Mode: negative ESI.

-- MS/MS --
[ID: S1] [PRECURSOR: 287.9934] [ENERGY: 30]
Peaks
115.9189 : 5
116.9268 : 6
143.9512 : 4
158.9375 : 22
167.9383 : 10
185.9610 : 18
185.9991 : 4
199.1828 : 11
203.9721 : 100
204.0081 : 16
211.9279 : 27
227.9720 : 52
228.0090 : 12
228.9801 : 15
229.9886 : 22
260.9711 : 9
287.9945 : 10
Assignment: Reads as inorganic or metal-containing ion. The spectrum may be mixed. Eluted at 12.5 min.

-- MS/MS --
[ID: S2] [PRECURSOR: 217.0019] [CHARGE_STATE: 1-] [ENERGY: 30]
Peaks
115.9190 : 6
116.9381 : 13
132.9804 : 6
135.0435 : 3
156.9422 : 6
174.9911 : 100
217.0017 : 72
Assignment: Reads as inorganic or metal-containing ion. This scan alone may not settle the call. Eluted at 12.6 min.

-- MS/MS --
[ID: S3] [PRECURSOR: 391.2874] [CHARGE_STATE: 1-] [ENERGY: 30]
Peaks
201.0255 : 29
252.2697 : 19
255.9917 : 17
262.8508 : 17
279.3474 : 18
331.2656 : 100 C19H39O2S-
Assignment: Tentative composition C21H43O4S-. This scan alone may not settle the call. Eluted at 12.5 min.

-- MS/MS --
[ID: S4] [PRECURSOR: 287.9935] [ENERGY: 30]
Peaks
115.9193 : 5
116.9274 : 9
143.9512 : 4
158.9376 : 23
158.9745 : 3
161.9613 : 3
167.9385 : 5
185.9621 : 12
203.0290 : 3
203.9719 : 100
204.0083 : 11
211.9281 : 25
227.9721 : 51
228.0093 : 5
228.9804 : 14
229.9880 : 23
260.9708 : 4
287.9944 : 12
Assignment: Reads as inorganic or metal-containing ion. The spectrum may be mixed. Eluted at 12.6 min.

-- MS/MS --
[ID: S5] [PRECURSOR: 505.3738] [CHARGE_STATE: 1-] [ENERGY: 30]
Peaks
114.8688 : 5
150.1562 : 6
176.9865 : 7
293.1236 : 7 C12H21O8-
331.2652 : 8
332.0901 : 6
445.3521 : 100 C25H49O6-
Assignment: Tentative composition C27H53O8-. This scan alone may not settle the call. Eluted at 12.5 min.

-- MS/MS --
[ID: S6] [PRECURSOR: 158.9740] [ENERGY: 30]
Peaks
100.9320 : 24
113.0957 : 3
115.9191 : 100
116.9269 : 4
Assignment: Reads as inorganic or metal-containing ion. Eluted at 12.5 min.

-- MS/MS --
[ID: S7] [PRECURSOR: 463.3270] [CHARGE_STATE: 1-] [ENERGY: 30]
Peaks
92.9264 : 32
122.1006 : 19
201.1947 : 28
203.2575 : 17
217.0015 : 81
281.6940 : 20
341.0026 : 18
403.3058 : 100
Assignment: Tentative composition C24H47O8-. This scan alone may not settle the call. Much of the strong signal is not assigned to this ion. Eluted at 12.6 min.

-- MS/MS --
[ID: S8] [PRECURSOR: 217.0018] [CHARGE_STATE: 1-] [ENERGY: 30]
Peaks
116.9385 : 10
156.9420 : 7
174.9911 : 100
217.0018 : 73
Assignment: Neutral losses: C2H2O to 174.9911. Formula candidates: C7H6ClN2O4- (score 0.15, explains 48%). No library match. Eluted at 12.5 min.

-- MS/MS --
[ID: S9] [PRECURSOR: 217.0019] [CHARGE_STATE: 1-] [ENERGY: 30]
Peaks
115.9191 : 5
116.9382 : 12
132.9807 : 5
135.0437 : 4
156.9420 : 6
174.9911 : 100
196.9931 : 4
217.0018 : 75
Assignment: Neutral losses: C2H2O to 174.9911. Formula candidates: C7H6ClN2O4- (score 0.08, explains 44%). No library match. Eluted at 12.5 min.

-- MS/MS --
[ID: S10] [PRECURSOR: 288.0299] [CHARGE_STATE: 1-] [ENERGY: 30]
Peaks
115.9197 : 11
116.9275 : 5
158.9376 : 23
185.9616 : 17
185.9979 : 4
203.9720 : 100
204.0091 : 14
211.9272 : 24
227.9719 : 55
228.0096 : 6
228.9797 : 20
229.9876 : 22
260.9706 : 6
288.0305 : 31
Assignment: Reads as inorganic or metal-containing ion. Eluted at 12.5 min.

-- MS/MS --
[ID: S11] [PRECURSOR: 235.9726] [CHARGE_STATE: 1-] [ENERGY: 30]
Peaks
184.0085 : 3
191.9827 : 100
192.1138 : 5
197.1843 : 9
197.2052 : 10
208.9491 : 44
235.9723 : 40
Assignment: Reads as inorganic or metal-containing ion. Eluted at 12.6 min.

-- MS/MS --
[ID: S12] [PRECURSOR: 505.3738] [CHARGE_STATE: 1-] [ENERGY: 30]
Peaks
126.9713 : 6
286.8925 : 7
331.2679 : 12
445.3516 : 100 C25H49O6-
Assignment: Tentative composition C27H53O8-. Eluted at 12.5 min.

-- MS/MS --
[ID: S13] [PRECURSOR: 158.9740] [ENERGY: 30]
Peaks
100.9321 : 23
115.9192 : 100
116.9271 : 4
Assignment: Reads as inorganic or metal-containing ion. Eluted at 12.5 min.

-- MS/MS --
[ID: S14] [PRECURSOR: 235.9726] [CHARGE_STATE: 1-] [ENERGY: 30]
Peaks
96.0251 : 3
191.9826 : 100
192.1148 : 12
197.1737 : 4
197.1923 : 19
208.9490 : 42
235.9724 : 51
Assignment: Reads as inorganic or metal-containing ion. Eluted at 12.5 min.

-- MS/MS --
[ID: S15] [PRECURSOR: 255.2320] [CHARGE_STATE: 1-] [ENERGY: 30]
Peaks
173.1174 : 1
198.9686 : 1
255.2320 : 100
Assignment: Tentative composition C16H31O2-. This scan alone may not settle the call. Eluted at 12.5 min.

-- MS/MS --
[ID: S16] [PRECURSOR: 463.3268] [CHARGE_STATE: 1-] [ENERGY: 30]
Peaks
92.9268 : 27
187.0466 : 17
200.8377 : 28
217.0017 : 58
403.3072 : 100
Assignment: Tentative composition C24H47O8-. This scan alone may not settle the call. Eluted at 12.5 min.

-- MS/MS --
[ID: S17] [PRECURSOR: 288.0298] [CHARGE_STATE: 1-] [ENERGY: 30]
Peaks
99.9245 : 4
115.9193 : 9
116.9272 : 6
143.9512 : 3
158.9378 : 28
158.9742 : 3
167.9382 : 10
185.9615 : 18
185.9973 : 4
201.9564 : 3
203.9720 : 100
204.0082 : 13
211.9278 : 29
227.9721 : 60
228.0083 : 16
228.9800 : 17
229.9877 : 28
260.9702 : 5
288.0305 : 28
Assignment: Reads as inorganic or metal-containing ion. Eluted at 12.5 min.

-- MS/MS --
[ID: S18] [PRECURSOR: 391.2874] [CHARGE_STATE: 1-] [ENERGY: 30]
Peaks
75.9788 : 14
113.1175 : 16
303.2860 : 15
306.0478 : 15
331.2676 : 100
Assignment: Tentative composition C21H43O4S-. This scan alone may not settle the call. Eluted at 12.5 min.

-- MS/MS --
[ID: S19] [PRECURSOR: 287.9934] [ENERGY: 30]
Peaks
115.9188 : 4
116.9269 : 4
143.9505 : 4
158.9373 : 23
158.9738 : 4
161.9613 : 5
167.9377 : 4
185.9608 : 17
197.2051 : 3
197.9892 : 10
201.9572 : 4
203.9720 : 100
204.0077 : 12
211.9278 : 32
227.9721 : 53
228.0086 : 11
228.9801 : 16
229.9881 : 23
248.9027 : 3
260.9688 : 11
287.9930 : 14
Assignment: Reads as inorganic or metal-containing ion. The spectrum may be mixed. Eluted at 12.5 min.

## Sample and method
Source: Homo sapiens
MS platform: Thermo Q Exactive Plus Orbitrap
Material: jejunum lumen supernatant
Time: time point 18
Method: CSH, negative mode
Sample: factor: Time point 18
Dataset: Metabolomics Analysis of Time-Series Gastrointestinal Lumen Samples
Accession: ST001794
